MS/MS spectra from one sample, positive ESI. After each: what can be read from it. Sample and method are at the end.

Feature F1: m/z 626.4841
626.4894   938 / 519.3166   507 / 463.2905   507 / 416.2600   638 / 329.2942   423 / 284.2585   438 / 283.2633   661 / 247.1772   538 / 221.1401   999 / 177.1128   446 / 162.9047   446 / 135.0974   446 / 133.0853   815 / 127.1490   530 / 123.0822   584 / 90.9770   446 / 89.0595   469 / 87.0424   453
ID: Composition C32H68NO10+; not identified further. A better scan would help confirm this. Retention time: 7.8 min.

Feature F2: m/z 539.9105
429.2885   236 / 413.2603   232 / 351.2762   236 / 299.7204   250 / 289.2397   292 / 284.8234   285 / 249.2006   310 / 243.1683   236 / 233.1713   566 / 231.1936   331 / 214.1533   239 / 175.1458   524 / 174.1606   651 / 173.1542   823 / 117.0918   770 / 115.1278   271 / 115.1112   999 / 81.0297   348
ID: Fragments with one fitting formula: 174.1606 C8H20N3O+, 117.0918 C6H13O2+. Retention time: 8.7 min.

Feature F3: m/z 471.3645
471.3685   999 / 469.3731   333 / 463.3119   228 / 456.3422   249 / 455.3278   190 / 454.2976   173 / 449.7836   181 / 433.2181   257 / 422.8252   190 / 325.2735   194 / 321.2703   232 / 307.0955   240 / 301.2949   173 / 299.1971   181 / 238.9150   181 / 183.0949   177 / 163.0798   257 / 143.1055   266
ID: Composition C25H52NaO6+; not identified further. This ion alone may not settle the call. Much of the strong signal is not assigned to this ion. Retention time: 7.8 min.

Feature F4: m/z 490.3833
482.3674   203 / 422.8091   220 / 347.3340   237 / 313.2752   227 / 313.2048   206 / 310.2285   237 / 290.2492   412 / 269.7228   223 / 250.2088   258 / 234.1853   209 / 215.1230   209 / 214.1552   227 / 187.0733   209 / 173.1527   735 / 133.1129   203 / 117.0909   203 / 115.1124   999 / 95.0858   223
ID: Fragments with one fitting formula: 95.0858 C7H11+. Retention time: 8.3 min.

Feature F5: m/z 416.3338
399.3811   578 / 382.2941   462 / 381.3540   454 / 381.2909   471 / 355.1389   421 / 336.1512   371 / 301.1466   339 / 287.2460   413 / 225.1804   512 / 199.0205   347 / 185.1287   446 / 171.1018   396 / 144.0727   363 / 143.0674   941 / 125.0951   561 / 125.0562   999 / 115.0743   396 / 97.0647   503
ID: Ion formula probably C23H46NO5+. A better scan would help confirm this. Much of the strong signal is not assigned to this ion. Retention time: 8.0 min.

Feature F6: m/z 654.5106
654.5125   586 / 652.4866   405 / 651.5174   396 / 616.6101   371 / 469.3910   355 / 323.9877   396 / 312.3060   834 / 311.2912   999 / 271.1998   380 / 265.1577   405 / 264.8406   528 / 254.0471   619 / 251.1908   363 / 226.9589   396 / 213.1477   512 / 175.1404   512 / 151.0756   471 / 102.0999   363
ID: Ion formula probably C34H72NO10+. A better scan would help confirm this. Much of the strong signal is not assigned to this ion. Retention time: 8.4 min.

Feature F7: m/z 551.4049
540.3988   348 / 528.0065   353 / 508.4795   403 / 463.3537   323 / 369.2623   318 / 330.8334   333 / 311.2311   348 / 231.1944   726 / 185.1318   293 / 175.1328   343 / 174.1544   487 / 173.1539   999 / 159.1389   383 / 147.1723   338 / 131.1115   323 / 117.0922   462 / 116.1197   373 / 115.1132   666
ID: Fragments with one fitting formula: 159.1389 C9H19O2+, 117.0922 C6H13O2+. Retention time: 8.7 min.

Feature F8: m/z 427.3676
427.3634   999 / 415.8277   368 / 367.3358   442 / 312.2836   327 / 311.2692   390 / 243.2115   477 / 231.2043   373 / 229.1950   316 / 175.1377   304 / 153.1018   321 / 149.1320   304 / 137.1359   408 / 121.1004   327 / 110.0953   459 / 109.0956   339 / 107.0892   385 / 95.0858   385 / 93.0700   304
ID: Fragments with one fitting formula: 95.0858 C7H11+, 93.0700 C7H9+. Tentative formulas, best first: C28H47N2O+, score 0.28. Retention time: 8.0 min.

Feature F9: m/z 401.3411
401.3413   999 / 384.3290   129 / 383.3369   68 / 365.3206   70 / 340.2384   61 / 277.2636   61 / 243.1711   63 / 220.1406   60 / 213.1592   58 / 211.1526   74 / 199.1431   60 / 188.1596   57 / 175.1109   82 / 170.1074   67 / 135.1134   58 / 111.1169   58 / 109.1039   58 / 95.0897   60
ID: Ion formula probably C27H45O2+. Retention time: 8.4 min.

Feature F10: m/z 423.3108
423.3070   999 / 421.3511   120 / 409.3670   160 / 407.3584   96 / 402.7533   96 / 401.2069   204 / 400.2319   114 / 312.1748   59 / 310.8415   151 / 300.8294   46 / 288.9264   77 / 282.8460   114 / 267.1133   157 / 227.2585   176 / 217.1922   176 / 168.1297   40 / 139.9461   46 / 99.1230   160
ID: Ion formula probably C23H44NaO5+. This ion alone may not settle the call. Retention time: 8.4 min.

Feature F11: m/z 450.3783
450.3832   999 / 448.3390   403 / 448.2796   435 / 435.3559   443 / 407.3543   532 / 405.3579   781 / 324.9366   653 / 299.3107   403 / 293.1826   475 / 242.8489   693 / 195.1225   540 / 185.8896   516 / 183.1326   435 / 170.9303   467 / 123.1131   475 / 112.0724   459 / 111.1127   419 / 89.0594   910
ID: Neutral losses: CH3NO to 405.3579. Fragments with one fitting formula: 89.0594 C4H9O2+. Commonly read as 89.0594 (polyethylene glycol unit), though other structures fit. Retention time: 8.4 min.

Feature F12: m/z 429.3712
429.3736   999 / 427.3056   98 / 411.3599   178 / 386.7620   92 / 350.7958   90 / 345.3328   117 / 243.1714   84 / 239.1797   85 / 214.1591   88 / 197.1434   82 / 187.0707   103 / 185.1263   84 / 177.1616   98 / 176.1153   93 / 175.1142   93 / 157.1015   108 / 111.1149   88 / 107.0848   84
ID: Ion formula probably C29H49O2+. Retention time: 8.9 min.

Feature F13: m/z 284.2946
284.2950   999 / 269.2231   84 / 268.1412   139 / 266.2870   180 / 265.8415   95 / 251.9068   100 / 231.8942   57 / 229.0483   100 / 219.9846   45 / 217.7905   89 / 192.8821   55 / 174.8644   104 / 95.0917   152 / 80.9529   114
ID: Ion formula probably C18H38NO+. A better scan would help confirm this. Retention time: 8.7 min.

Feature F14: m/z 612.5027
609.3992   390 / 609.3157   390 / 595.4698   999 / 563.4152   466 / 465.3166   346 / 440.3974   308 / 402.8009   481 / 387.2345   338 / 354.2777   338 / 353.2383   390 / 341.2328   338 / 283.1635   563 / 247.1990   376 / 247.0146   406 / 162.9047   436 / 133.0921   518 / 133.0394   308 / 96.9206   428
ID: Ion formula probably C32H70NO9+. A better scan would help confirm this. Much of the strong signal is not assigned to this ion. Retention time: 8.2 min.

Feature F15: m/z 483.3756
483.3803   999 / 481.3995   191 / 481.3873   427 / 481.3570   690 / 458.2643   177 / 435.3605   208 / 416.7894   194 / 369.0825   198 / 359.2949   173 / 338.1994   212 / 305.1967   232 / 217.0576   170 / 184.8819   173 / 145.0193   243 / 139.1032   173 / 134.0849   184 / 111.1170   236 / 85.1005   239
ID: Fragments with one fitting formula: 111.1170 C8H15+, 85.1005 C6H13+. Retention time: 8.0 min.

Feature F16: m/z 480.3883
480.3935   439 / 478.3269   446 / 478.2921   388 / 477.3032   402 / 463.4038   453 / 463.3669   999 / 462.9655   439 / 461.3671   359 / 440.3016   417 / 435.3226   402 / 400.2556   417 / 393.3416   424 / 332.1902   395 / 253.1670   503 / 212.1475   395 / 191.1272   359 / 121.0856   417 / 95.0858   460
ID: Fragments with one fitting formula: 121.0856 C5H13O3+, 95.0858 C7H11+. Retention time: 7.9 min.

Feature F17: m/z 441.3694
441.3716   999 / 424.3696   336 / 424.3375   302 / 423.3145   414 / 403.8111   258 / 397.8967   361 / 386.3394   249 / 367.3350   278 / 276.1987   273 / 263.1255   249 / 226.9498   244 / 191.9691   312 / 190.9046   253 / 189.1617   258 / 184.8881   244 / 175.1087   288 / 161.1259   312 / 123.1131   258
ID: Ion formula probably C30H49O2+. A better scan would help confirm this. Much of the strong signal is not assigned to this ion. Retention time: 8.4 min.

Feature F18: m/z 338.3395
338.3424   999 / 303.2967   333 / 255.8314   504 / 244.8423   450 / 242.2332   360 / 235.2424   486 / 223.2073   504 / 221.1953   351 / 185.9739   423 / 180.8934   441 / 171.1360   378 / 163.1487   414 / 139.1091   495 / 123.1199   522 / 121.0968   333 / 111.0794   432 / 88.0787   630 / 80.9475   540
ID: Composition C22H44NO+; not identified further. A better scan would help confirm this. Much of the strong signal is not assigned to this ion. Retention time: 8.6 min.

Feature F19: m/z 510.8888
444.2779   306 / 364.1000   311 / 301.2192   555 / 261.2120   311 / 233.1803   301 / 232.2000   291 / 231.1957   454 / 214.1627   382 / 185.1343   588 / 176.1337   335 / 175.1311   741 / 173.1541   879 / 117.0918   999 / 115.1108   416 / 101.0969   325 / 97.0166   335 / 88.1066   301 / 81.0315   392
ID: Fragments with one fitting formula: 117.0918 C6H13O2+, 101.0969 C6H13O+. Retention time: 8.5 min.

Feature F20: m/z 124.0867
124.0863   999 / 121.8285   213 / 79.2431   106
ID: Composition C6H10N3+; not identified further. A better scan would help confirm this. Retention time: 8.3 min.

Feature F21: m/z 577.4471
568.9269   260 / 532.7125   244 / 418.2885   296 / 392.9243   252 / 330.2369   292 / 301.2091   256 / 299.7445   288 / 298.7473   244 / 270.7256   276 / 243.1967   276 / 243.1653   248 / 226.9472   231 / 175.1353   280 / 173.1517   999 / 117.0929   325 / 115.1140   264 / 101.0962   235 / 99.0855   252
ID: Ion formula probably C35H61O6+. A better scan would help confirm this. Much of the strong signal is not assigned to this ion. Retention time: 8.8 min.

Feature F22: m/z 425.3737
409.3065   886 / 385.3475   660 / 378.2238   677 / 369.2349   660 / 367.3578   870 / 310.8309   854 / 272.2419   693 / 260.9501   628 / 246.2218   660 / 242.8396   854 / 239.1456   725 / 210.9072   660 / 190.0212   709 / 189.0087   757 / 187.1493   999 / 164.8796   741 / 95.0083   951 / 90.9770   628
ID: Ion formula probably C30H49O+. A better scan would help confirm this. Much of the strong signal is not assigned to this ion. Retention time: 8.6 min.

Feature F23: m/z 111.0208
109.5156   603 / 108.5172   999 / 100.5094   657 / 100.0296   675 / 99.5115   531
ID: Ion formula probably C2H8O3P+. A better scan would help confirm this. Much of the strong signal is not assigned to this ion. Retention time: 8.3 min.

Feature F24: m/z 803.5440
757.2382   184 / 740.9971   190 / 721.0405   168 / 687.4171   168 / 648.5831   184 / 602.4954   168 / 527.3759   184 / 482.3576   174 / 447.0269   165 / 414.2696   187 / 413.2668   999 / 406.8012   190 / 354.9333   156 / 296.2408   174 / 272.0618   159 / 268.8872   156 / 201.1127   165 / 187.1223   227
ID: Ion formula probably C48H76NaO8+. Much of the strong signal is not assigned to this ion. Retention time: 8.7 min.

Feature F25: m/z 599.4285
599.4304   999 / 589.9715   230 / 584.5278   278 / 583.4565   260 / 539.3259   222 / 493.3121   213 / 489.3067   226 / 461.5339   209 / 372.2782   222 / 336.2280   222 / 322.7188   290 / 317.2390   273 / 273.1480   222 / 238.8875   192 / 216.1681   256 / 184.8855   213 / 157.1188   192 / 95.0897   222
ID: Ion formula probably C35H60NaO6+. This ion alone may not settle the call. Much of the strong signal is not assigned to this ion. Retention time: 8.6 min.

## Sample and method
Organism: Homo sapiens
Instrument: maXis
Clinical group: healthy
Treatment: common beauty products applied
Time: week 6.5
Material: skin swab, Arm
Method: C18 positive ESI, maXis Q-TOF
Study: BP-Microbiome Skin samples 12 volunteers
